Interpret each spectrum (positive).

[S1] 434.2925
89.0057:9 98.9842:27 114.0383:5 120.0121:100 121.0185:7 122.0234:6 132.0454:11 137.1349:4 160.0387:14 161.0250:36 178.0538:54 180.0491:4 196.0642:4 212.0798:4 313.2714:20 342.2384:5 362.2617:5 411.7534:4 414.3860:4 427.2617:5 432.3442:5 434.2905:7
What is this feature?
Ion formula probably C22H44NO5S+. Eluted at 11.6 min.
Peak formulas, by exact mass: m/z 89.0057 C3H5OS+; m/z 120.0121 C3H6NO2S+; m/z 122.0234 C6H4NO2+; m/z 132.0454 C8H6NO+; m/z 178.0538 C6H12NO3S+; m/z 196.0642 C6H14NO4S+; m/z 434.2905 C22H44NO5S+ precursor
Chance of each structure for C22H43NO5S [M+H]+: CCCCCCCCCCCCCCCC(=O)NC(CSCC(O)CO)C(=O)O, p=0.31; CCCCCCCCCCCCCCCC(=O)NC(CS)(C(=O)O)C(C)C(O)O, p=0.08; CCCCCCCCCCCCCCCC(=O)NC(CS)(CC(O)CO)C(=O)O, p=0.07; other, p=0.54

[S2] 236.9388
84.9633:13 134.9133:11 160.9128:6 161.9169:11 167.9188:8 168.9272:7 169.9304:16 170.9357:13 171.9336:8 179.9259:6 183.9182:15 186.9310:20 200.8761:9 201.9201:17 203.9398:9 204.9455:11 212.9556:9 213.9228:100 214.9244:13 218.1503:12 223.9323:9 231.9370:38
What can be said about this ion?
Reads as inorganic or metal-containing ion. Eluted at 11.1 min.

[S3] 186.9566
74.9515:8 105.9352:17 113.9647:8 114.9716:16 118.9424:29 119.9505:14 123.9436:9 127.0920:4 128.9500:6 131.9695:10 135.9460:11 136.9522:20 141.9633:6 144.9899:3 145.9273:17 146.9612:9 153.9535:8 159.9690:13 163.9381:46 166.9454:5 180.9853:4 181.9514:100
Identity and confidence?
Reads as inorganic or metal-containing ion. Eluted at 11.2 min.

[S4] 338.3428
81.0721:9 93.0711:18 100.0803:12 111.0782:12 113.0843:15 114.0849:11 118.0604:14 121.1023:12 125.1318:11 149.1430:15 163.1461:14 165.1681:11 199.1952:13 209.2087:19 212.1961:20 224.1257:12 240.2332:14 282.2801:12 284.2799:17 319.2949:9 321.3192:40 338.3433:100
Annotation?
Ion formula probably C22H44NO+. This scan alone may not settle the call. Eluted at 11.9 min.

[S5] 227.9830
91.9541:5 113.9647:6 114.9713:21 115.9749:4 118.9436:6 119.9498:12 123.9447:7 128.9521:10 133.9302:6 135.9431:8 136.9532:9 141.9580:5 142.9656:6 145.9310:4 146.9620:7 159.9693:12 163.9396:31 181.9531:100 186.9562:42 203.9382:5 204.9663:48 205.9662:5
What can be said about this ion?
Reads as inorganic or metal-containing ion. Eluted at 10.9 min.

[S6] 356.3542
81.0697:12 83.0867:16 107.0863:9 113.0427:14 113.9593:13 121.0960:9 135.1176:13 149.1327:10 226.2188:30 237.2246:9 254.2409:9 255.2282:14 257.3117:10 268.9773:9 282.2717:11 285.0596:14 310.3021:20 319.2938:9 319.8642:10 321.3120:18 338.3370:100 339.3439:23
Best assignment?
Ion formula probably C22H46NO2+. This scan alone may not settle the call. Much of the strong signal is not assigned to this ion. Eluted at 11.9 min.

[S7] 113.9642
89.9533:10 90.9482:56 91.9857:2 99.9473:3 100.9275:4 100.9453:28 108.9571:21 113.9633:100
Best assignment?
Reads as iron adduct ion (FeC2H4NO+). Eluted at 11.0 min.

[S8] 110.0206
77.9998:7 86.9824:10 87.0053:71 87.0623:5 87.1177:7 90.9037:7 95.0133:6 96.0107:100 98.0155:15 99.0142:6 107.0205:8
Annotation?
Reads as magnesium adduct ion (MgC2H4N3O+). This scan alone may not settle the call. Eluted at 11.2 min.

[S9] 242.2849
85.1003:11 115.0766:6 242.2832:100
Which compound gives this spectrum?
The ion is C16H36N+. Likely class: Organonitrogen compounds. This scan alone may not settle the call. Eluted at 11.6 min.
Peak formulas, by exact mass: m/z 85.1003 C6H13+; m/z 242.2832 C16H36N+ precursor

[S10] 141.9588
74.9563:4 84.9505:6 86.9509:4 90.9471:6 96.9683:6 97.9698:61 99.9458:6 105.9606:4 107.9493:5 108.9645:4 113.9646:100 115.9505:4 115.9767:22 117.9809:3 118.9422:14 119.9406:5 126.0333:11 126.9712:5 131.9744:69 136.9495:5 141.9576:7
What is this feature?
Reads as inorganic or metal-containing ion. Eluted at 11.0 min.

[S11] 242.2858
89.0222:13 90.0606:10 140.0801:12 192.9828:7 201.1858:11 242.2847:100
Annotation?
Ion formula probably C16H36N+. This scan alone may not settle the call. Eluted at 11.5 min.

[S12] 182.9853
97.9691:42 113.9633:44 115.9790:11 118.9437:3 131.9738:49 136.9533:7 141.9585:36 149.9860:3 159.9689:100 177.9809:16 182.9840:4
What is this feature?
Reads as inorganic or metal-containing ion. Eluted at 11.0 min.

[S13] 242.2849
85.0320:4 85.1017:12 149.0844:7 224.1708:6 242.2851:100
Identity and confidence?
The ion is C16H36N+. Eluted at 12.0 min.

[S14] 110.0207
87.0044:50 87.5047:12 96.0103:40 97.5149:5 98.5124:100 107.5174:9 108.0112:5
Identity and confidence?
Reads as magnesium adduct ion (MgC2H4N3O+). This scan alone may not settle the call. Eluted at 11.3 min.

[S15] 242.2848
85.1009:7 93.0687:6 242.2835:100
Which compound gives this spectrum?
Ion formula probably C16H36N+. Likely class: Organonitrogen compounds. This scan alone may not settle the call. Eluted at 11.6 min.
Peak formulas, by exact mass: m/z 85.1009 C6H13+; m/z 242.2835 C16H36N+ precursor

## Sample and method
Instrument: maXis
Run type: blank
Method: RP C18 LC-MS/MS positive, maXis qTOF
Title: AMG 500 antibiotics 09222016
